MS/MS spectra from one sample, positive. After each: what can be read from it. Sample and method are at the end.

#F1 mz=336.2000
97.0642[0.56] [C6H9O+]|99.0427[0.31]
101.1329[0.20] [C7H17+]|113.0599[0.28] [C6H9O2+]
115.0748[0.25] [C6H11O2+]|122.1028[0.21]
123.0798[0.32] [C8H11O+]|138.0910[0.29] [C8H12NO+ (loss of C7H18O6)]
141.0922[0.24]|162.1272[0.23] [C11H16N+ (loss of C4H14O7)]
164.1059[0.52] [C10H14NO+ (loss of C5H16O6)]|204.1376[0.42] [C13H18NO+ (loss of C2H12O6)]
222.1483[0.61] [C13H20NO2+ (loss of C2H10O5)]|232.8203[0.19]
248.2081[0.22]|285.3517[0.22]
309.7181[0.21]|309.8777[0.24]
318.2086[1.00]|334.2970[0.22]
Interpretation: Ion formula probably C15H30NO7+. Another ion of the same compound would help confirm this. Estimated probability 0.56. RT = 50 s

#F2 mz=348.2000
95.0487[0.22] [C6H7O+]|97.0641[0.49] [C6H9O+]
99.0439[0.64] [C5H7O2+]|99.0803[0.14] [C6H11O+]
101.0595[0.60] [C5H9O2+]|109.0647[0.24] [C7H9O+]
109.1009[0.14] [C8H13+]|111.0436[0.32] [C6H7O2+]
111.0799[0.18] [C7H11O+]|113.0596[1.00] [C6H9O2+]
115.0754[0.45] [C6H11O2+]|121.1012[0.20] [C9H13+]
123.0798[0.33] [C8H11O+]|125.0603[0.17] [C7H9O2+]
127.0753[0.62] [C7H11O2+]|137.0950[0.14] [C9H13O+]
139.0763[0.21] [C8H11O2+]|145.0489[0.45] [C6H9O4+]
157.0857[0.20] [C8H13O3+ (loss of C8H17NO4)]|169.0861[0.64] [C9H13O3+ (loss of C7H17NO4)]
183.1003[0.26] [C10H15O3+ (loss of C6H15NO4)]|225.1112[0.36]
229.1422[0.29] [C12H21O4+ (loss of C4H9NO3)]|253.1038[0.16]
313.1255[0.22]|330.1732[0.28]
330.2034[0.35]|330.2460[0.14]
Interpretation: Ion C16H30NO7+, likely [M+NH4]+ of C16H26O7; structure open. Estimated probability 0.79. RT = 53 s

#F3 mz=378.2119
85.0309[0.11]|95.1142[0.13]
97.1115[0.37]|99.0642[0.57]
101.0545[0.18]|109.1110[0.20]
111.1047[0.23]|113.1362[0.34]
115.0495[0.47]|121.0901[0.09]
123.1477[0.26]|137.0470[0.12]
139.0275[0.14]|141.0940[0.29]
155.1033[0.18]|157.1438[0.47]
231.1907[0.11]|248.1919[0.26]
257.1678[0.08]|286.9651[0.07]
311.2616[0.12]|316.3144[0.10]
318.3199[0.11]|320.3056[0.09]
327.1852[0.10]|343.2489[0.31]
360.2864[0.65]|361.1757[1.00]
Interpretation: Ion formula probably C17H32NO8+. This scan alone may not settle the call. RT = 57 s

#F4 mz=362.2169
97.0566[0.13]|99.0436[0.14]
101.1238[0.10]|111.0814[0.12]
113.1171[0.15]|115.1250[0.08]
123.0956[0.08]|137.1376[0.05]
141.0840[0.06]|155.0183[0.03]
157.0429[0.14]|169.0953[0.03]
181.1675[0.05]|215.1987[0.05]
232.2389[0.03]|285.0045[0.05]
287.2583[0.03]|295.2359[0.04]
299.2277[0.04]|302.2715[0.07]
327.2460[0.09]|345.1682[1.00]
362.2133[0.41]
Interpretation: The ion is C17H32NO7+. This scan alone may not settle the call. Some main peaks are unassigned, so the spectrum may be mixed. RT = 57 s

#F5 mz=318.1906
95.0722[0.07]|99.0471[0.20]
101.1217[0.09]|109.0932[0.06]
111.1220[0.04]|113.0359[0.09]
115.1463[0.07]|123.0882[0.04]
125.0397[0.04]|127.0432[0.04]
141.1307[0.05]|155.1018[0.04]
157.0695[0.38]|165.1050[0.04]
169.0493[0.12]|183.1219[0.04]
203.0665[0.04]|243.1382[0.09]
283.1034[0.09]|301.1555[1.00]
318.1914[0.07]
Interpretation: The ion is C15H28NO6+. This scan alone may not settle the call. Some main peaks are unassigned, so the spectrum may be mixed. RT = 59 s

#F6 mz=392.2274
95.0883[0.10]|97.0645[0.79] [C6H9O+]
99.0437[1.00] [C5H7O2+]|99.9581[0.10]
100.9167[0.09]|101.0591[0.24] [C5H9O2+]
109.0651[0.18] [C7H9O+]|111.0806[0.20] [C7H11O+]
113.0595[0.57] [C6H9O2+]|115.0752[0.45] [C6H11O2+]
117.1043[0.10]|123.0801[0.27] [C8H11O+]
125.0606[0.15] [C7H9O2+]|127.0754[0.14] [C7H11O2+]
131.0699[0.23] [C6H11O3+]|143.0699[0.12] [C7H11O3+]
149.0230[0.14] [C8H5O3+]|157.0863[0.16] [C8H13O3+]
164.1073[0.12] [C10H14NO+]|169.0838[0.19]
239.1103[0.11]|263.1005[0.10]
324.9028[0.10]|353.0787[0.10]
374.2680[0.13]
Interpretation: Ion formula probably C18H34NO8+. Estimated probability 0.64. RT = 59 s

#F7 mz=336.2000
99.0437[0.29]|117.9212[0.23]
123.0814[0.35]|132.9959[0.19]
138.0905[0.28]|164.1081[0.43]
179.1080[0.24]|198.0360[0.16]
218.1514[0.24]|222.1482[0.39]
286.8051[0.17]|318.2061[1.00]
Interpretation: Ion formula probably C15H30NO7+. Another ion of the same compound would help confirm this. RT = 61 s

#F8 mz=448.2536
93.0691[0.09] [C7H9+]|95.0482[0.07] [C6H7O+]
95.0849[0.18] [C7H11+]|97.0644[1.00] [C6H9O+]
99.0437[0.76] [C5H7O2+]|99.0802[0.11] [C6H11O+]
101.0595[0.33] [C5H9O2+]|107.0860[0.08] [C8H11+]
109.0646[0.34] [C7H9O+]|111.0440[0.20] [C6H7O2+]
111.0803[0.27] [C7H11O+]|113.0595[0.51] [C6H9O2+]
115.0751[0.78] [C6H11O2+]|123.0803[0.34] [C8H11O+]
125.0597[0.24] [C7H9O2+]|127.0751[0.22] [C7H11O2+]
129.0564[0.07]|131.0705[0.32] [C6H11O3+]
137.0964[0.08] [C9H13O+]|141.0908[0.22] [C8H13O2+]
143.0700[0.09] [C7H11O3+]|153.0911[0.08] [C9H13O2+]
157.0857[0.14] [C8H13O3+]|169.0858[0.77] [C9H13O3+]
187.0962[0.07] [C9H15O4+]|204.1250[0.08]
318.1866[0.11]|434.7302[0.07]
Interpretation: Ion formula probably C21H38NO9+. Estimated probability 0.59. RT = 62 s

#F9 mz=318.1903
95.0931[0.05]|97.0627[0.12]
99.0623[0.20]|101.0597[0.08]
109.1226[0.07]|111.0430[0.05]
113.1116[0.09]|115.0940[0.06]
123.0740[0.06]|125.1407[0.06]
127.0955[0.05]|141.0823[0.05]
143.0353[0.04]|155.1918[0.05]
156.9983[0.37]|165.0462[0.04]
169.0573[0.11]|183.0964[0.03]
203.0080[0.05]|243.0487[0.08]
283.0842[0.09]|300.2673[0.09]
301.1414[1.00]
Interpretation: The ion is C15H28NO6+. This scan alone may not settle the call. Some main peaks are unassigned, so the spectrum may be mixed. RT = 71 s

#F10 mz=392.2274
95.0488[0.12] [C6H7O+]|95.0849[0.14] [C7H11+]
97.0644[0.85] [C6H9O+]|99.0438[1.00] [C5H7O2+]
101.0595[0.40] [C5H9O2+]|109.1007[0.18] [C8H13+]
111.0438[0.15] [C6H7O2+]|111.0804[0.30] [C7H11O+]
113.0593[0.50] [C6H9O2+]|115.0752[0.41] [C6H11O2+]
121.1009[0.15] [C9H13+]|123.0805[0.34] [C8H11O+]
124.9627[0.10]|127.0745[0.14] [C7H11O2+]
131.0706[0.17] [C6H11O3+]|137.0966[0.19] [C9H13O+]
141.0907[0.21] [C8H13O2+]|153.0888[0.12]
164.1066[0.12] [C10H14NO+]|198.8302[0.09]
226.1689[0.11]|233.7748[0.10]
295.8893[0.11]|299.7512[0.09]
307.3188[0.10]|373.2318[0.11]
374.1822[0.18]|374.2318[0.14]
Interpretation: Ion formula probably C18H34NO8+. Estimated probability 0.64. RT = 72 s

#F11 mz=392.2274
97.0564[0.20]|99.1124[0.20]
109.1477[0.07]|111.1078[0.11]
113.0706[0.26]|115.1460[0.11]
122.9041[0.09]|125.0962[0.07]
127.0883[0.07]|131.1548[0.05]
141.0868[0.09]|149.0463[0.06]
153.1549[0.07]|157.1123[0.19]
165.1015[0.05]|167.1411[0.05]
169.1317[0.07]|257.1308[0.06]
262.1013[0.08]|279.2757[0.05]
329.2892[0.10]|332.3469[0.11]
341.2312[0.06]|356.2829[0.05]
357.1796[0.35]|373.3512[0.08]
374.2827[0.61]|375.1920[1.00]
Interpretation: By mass alone: 131.1548 C7H19N2+, 113.0706 C5H9N2O+. No formula scored well. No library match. RT = 73 s

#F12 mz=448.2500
95.0851[0.15] [C7H11+]|97.0645[1.00] [C6H9O+]
99.0437[0.85] [C5H7O2+]|99.0805[0.13] [C6H11O+]
101.0594[0.35] [C5H9O2+]|109.0647[0.36] [C7H9O+]
111.0436[0.15] [C6H7O2+]|111.0804[0.27] [C7H11O+]
113.0594[0.51] [C6H9O2+]|113.0948[0.08] [C7H13O+]
115.0751[0.82] [C6H11O2+]|123.0801[0.31] [C8H11O+]
125.0594[0.18] [C7H9O2+]|127.0756[0.16] [C7H11O2+]
131.0701[0.39] [C6H11O3+]|137.0579[0.08]
137.0970[0.13] [C9H13O+]|141.0550[0.09] [C7H9O3+]
141.0910[0.20] [C8H13O2+]|143.0706[0.10] [C7H11O3+]
153.0904[0.11] [C9H13O2+]|157.0864[0.12] [C8H13O3+]
165.0893[0.10]|167.1069[0.08] [C10H15O2+]
169.0857[0.94] [C9H13O3+]|187.0973[0.10] [C9H15O4+]
318.1905[0.12] [C15H28NO6+ (loss of C6H10O3)]|430.9005[0.08]
Interpretation: Ion formula probably C21H38NO9+. Estimated probability 0.59. RT = 73 s

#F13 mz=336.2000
97.0645[0.42] [C6H9O+]|101.0597[0.39] [C5H9O2+]
123.0802[0.39] [C8H11O+]|123.1146[0.26]
124.9665[0.22]|131.0700[0.38] [C6H11O3+]
137.0964[0.34] [C9H13O+ (loss of C6H17NO6)]|138.0914[0.45] [C8H12NO+ (loss of C7H18O6)]
164.1067[0.55] [C10H14NO+ (loss of C5H16O6)]|204.1386[0.83] [C13H18NO+ (loss of C2H12O6)]
218.1548[0.31] [C14H20NO+ (loss of CH10O6)]|222.1486[0.31] [C13H20NO2+ (loss of C2H10O5)]
318.2060[1.00]
Interpretation: Ion formula probably C15H30NO7+. Another ion of the same compound would help confirm this. Estimated probability 0.56. RT = 75 s

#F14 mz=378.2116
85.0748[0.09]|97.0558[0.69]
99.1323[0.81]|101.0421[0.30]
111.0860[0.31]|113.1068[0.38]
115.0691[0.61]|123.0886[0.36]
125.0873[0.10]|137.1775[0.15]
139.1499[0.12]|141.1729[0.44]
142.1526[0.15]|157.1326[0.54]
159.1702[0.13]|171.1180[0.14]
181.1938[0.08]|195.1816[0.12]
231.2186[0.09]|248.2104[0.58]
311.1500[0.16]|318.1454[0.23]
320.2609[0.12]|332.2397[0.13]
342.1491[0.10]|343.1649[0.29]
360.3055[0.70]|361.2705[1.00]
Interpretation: Ion formula probably C17H32NO8+. This scan alone may not settle the call. Some main peaks are unassigned, so the spectrum may be mixed. RT = 82 s

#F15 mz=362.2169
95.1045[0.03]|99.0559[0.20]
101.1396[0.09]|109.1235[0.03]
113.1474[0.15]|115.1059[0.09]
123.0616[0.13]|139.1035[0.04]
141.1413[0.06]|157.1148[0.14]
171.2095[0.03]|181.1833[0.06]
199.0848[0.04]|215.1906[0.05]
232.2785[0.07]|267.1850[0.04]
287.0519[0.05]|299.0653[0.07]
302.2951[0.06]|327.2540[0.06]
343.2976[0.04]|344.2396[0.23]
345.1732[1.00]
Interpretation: The ion is C17H32NO7+. This scan alone may not settle the call. Some main peaks are unassigned, so the spectrum may be mixed. RT = 82 s

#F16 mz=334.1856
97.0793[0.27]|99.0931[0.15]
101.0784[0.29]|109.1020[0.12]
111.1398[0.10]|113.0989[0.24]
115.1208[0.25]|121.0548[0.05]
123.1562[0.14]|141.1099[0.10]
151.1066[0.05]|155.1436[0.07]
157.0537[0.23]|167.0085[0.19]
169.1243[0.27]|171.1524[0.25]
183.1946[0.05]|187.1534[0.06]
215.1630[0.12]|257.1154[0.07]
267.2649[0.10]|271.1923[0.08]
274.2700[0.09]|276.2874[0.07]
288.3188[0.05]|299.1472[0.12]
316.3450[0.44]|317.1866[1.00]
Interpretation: Neutral losses: H2O + NH3 to 299.1472. By mass alone: 155.1436 C10H19O+, 151.1066 C5H15N2O3+, 109.1020 C8H13+. No formula scored well. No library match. RT = 83 s

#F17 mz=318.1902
95.0854[0.09] [C7H11+]|97.0645[0.40] [C6H9O+]
99.0437[1.00] [C5H7O2+]|101.0595[0.15] [C5H9O2+]
109.0646[0.07] [C7H9O+]|111.0440[0.06] [C6H7O2+]
113.0594[0.09] [C6H9O2+]|115.0751[0.35] [C6H11O2+]
123.0805[0.09] [C8H11O+ (loss of C7H17NO5)]|125.0592[0.06] [C7H9O2+ (loss of C8H19NO4)]
127.0752[0.04]|137.0960[0.05] [C9H13O+ (loss of C6H15NO5)]
141.0909[0.10] [C8H13O2+ (loss of C7H15NO4)]|143.0710[0.03]
145.0493[0.03]|157.0858[0.42] [C8H13O3+ (loss of C7H15NO3)]
165.0915[0.04]|169.0860[0.04] [C9H13O3+ (loss of C6H15NO3)]
318.1908[0.06] [C15H28NO6+ (precursor)]
Interpretation: Ion C15H28NO6+, likely [M+NH4]+ of C15H24O6; structure open. Estimated probability 0.87. RT = 83 s.
Candidates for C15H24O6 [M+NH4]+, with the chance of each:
0.11 CC=COC1C(C2COC(C)(C)O2)OC2OC(C)(C)OC21
0.89 something else

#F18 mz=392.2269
97.0644[0.90] [C6H9O+]|99.0437[1.00] [C5H7O2+]
99.0802[0.19] [C6H11O+]|101.0594[0.40] [C5H9O2+]
110.1279[0.13]|111.0436[0.26] [C6H7O2+]
111.0801[0.32] [C7H11O+]|112.0835[0.10]
113.0595[0.80] [C6H9O2+]|115.0750[0.59] [C6H11O2+]
123.0808[0.43] [C8H11O+]|125.0591[0.22] [C7H9O2+]
131.0703[0.32] [C6H11O3+]|137.0602[0.14] [C8H9O2+]
141.0907[0.25] [C8H13O2+]|153.0885[0.12]
157.0856[0.21] [C8H13O3+]|164.1080[0.17] [C10H14NO+]
169.0863[0.21] [C9H13O3+]|180.0909[0.14]
199.9007[0.12]|239.7651[0.12]
273.1799[0.13]|323.9196[0.14]
345.1705[0.15]|374.2402[0.15]
Interpretation: Ion formula probably C18H34NO8+. Estimated probability 0.64. RT = 84 s

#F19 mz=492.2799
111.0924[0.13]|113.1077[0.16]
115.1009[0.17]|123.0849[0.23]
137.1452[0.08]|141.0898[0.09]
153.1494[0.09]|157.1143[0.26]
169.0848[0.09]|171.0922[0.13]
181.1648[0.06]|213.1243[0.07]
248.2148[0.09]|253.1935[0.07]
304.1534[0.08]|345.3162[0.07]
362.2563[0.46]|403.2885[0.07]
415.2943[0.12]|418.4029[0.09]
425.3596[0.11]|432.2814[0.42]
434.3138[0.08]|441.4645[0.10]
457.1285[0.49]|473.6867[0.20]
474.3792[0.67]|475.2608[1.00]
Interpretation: The ion is C23H42NO10+. This scan alone may not settle the call. RT = 86 s

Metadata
Instrument: LTQ Velos ETD
This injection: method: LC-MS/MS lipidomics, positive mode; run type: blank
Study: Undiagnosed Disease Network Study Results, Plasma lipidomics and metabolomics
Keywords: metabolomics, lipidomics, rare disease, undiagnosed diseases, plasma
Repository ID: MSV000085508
